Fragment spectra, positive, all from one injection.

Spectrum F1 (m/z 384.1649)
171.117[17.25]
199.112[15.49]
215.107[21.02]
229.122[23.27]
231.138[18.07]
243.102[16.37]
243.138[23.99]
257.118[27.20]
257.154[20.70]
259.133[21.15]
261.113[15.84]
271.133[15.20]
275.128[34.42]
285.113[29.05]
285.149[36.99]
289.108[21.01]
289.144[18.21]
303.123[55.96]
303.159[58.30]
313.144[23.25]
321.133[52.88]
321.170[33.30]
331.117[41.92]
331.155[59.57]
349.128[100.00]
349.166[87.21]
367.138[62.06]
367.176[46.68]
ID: C18H26NO8+; most likely C18H22O8 as [M+NH4]+. No structure assigned. Observed at 5.4 min.
Fragment ions: 171.117 = C13H15+ | 199.112 = C14H15O+ | 215.107 = C14H15O2+ | 229.122 = C15H17O2+ | 231.138 = C15H19O2+ | 243.102 = C15H15O3+ | 243.138 = C16H19O2+ | 257.118 = C16H17O3+ | 257.154 = C17H21O2+ | 259.133 = C16H19O3+ | 261.113 = C15H17O4+ | 271.133 = C17H19O3+ | 275.128 = C16H19O4+ | 285.113 = C17H17O4+ (CH9NO4 lost) | 289.108 = C16H17O5+ (C2H9NO3 lost) | 289.144 = C17H21O4+ (CH5NO4 lost) | 303.123 = C17H19O5+ (CH7NO3 lost) | 321.133 = C17H21O6+ (CH5NO2 lost) | 331.117 = C18H19O6+ (2 H2O + NH3 lost)

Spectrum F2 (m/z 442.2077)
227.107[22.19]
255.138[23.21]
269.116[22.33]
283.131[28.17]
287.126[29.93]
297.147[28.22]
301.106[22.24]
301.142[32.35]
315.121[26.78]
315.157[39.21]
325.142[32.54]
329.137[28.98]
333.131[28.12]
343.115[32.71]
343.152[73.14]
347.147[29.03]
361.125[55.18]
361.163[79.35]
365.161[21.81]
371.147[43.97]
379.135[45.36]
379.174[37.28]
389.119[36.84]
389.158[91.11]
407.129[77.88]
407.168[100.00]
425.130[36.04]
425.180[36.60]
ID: The ion is C21H32NO9+. A better scan would help confirm this. Observed at 5.3 min.

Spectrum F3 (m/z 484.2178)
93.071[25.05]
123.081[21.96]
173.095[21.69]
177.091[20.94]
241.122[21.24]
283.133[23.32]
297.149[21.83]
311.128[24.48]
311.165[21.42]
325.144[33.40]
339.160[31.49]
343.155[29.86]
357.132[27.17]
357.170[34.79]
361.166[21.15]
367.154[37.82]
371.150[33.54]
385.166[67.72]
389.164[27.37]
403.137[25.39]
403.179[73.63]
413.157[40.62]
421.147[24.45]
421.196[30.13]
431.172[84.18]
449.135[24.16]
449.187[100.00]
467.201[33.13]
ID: The ion is C23H34NO10+. Observed at 5.4 min.
Fragment ions: 93.071 = C7H9+ | 123.081 = C8H11O+ | 177.091 = C11H13O2+ | 241.122 = C16H17O2+ | 311.165 = C20H23O3+ | 325.144 = C20H21O4+ | 339.160 = C21H23O4+ | 343.155 = C20H23O5+ | 357.170 = C21H25O5+ | 361.166 = C20H25O6+ | 367.154 = C22H23O5+ | 371.150 = C21H23O6+ | 385.166 = C22H25O6+ (CH9NO4 lost) | 421.196 = C18H31NO10+• | 431.172 = C23H27O8+ (2 H2O + NH3 lost)

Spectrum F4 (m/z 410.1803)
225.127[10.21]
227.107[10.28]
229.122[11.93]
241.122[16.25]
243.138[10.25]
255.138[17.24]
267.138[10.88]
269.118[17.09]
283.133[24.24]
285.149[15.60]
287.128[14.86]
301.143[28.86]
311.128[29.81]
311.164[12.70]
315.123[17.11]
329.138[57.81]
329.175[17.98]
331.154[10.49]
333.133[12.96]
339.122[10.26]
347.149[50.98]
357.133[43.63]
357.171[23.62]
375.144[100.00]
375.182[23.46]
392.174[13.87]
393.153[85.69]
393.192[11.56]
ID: C20H28NO8+; most likely C20H24O8 as [M+NH4]+. No structure assigned. Observed at 5.2 min.

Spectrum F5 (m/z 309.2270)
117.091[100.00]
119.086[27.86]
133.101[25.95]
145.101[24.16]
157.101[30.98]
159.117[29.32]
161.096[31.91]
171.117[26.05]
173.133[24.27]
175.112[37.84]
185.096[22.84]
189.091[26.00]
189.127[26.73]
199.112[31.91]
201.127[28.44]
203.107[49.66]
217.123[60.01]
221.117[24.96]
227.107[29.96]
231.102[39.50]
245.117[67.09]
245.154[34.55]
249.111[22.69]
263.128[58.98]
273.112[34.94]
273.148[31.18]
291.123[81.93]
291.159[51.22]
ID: C15H33O6+; most likely C15H32O6 as [M+H]+. No structure assigned. Some main peaks are unassigned, so the spectrum may be mixed. Observed at 5.5 min.

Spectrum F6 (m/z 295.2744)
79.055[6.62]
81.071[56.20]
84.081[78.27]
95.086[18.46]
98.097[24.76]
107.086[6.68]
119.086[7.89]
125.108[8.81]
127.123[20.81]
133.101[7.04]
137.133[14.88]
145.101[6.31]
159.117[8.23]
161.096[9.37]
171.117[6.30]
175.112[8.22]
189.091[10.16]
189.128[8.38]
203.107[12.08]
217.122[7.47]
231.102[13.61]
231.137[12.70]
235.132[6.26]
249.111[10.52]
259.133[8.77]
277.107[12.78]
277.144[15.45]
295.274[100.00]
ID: Ion formula probably C18H35N2O+. Observed at 5.3 min.
Fragment ions: 79.055 = C6H7+ | 81.071 = C6H9+ | 84.081 = C5H10N+ | 95.086 = C7H11+ | 98.097 = C6H12N+ | 107.086 = C8H11+ | 119.086 = C9H11+ | 125.108 = C7H13N2+ | 127.123 = C7H15N2+ | 137.133 = C10H17+ | 159.117 = C12H15+ | 161.096 = C11H13O+ | 295.274 = precursor

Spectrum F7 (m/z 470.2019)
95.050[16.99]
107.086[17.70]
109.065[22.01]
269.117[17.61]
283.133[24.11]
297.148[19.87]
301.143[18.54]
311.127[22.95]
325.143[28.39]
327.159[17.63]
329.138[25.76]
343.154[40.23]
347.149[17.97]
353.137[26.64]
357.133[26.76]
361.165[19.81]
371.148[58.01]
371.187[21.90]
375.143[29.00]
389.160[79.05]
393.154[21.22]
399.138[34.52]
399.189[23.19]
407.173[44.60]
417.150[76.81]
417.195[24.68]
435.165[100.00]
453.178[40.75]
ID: The ion is C22H32NO10+. Observed at 5.3 min.

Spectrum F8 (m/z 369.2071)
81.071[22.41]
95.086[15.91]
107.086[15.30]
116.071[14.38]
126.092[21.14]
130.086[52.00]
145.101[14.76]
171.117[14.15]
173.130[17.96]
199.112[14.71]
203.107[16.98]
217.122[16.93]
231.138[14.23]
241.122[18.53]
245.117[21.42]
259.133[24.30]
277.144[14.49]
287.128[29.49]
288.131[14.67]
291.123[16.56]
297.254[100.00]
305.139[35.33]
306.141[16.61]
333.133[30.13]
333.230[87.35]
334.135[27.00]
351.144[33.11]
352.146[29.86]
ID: Low-mass fragments fit 130.086 C6H12NO2+, 126.092 C7H12NO+, 116.071 C5H10NO2+, 107.086 C8H11+, 95.086 C7H11+, 81.071 C6H9+. Formula: undetermined. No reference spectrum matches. Observed at 5.4 min.

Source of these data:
Source given for the study: environmental samples
Instrument: Q Exactive
Preparation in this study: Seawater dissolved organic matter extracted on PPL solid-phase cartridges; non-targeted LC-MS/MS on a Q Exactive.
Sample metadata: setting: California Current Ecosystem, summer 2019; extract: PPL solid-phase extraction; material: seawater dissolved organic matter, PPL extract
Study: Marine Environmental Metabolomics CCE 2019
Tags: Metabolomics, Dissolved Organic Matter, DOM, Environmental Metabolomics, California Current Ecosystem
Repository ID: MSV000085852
